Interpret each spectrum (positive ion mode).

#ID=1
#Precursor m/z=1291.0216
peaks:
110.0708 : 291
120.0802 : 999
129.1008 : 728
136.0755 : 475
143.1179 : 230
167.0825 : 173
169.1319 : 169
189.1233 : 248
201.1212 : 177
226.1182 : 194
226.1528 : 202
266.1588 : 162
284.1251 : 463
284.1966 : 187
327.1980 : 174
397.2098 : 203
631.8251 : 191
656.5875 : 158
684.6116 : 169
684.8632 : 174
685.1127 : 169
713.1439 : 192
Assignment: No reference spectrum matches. No formula scored well. Fragments with one fitting formula: 143.1179 C7H15N2O+, 136.0755 C8H10NO+. Commonly read as 136.0755 (tyrosine immonium), though other structures fit. It comes off at 398 s.

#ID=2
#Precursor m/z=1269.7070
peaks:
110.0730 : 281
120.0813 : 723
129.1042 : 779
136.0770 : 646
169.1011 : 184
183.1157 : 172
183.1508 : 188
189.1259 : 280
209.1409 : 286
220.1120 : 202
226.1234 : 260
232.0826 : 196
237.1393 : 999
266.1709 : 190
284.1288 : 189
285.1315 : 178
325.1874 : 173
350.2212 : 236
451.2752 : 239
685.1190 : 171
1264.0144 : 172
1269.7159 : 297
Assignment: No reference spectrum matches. No formula scored well. Fragments with one fitting formula: 169.1011 C13H13+. It comes off at 391 s.

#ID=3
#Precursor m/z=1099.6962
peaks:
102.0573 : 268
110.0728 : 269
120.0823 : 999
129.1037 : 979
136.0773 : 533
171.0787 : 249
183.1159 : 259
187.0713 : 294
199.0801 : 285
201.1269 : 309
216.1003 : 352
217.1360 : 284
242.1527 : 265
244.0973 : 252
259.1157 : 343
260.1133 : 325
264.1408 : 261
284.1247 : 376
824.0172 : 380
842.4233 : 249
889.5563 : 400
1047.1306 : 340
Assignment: Tentative composition C54H105N2O16P2+. Another ion of the same compound would help confirm this. It comes off at 391 s.

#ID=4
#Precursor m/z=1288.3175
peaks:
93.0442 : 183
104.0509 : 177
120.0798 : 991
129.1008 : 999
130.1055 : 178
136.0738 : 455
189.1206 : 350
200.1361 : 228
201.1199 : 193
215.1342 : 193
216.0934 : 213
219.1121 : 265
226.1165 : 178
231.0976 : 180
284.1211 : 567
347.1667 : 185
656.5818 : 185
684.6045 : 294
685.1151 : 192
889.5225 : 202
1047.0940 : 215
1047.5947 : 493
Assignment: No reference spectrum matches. No formula scored well. It comes off at 395 s.

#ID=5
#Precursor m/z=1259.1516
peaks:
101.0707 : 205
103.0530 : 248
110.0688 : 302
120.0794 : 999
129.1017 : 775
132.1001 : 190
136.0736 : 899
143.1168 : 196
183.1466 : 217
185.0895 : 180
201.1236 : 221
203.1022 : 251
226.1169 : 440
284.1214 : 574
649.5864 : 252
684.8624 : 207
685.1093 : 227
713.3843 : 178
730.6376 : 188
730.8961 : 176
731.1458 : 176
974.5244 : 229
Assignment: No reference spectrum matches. No formula scored well. Fragments with one fitting formula: 101.0707 C4H9N2O+. It comes off at 394 s.

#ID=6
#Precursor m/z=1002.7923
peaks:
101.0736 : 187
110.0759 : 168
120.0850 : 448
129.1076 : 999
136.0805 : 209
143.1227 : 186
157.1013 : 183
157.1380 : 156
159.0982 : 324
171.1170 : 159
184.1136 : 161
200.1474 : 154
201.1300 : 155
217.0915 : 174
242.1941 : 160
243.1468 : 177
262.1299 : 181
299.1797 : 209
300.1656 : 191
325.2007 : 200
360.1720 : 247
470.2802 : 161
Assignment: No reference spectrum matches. No formula scored well. Fragments with one fitting formula: 171.1170 C13H15+, 157.1013 C12H13+. It comes off at 400 s.

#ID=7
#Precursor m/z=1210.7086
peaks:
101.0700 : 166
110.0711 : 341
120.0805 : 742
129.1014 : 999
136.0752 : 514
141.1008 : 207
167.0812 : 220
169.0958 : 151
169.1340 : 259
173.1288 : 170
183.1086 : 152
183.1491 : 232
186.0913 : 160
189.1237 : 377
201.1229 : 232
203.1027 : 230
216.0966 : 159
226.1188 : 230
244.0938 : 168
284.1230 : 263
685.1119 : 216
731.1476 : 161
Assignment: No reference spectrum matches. No formula scored well. Fragments with one fitting formula: 101.0700 C4H9N2O+. It comes off at 398 s.

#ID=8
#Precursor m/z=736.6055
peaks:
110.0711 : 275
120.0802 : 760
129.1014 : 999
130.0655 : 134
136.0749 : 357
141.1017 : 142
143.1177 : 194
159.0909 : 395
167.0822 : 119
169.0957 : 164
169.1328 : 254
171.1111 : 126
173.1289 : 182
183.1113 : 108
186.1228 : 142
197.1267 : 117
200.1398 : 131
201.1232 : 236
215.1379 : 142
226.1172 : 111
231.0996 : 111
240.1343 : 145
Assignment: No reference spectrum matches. No formula scored well. Fragments with one fitting formula: 143.1177 C7H15N2O+, 130.0655 C9H8N+. It comes off at 398 s.

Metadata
Organism or sample type: Homo sapiens
Mass spectrometer: maXis
Preparation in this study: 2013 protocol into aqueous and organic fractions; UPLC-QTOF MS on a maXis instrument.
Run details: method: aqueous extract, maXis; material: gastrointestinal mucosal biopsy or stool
Project: Human dataset
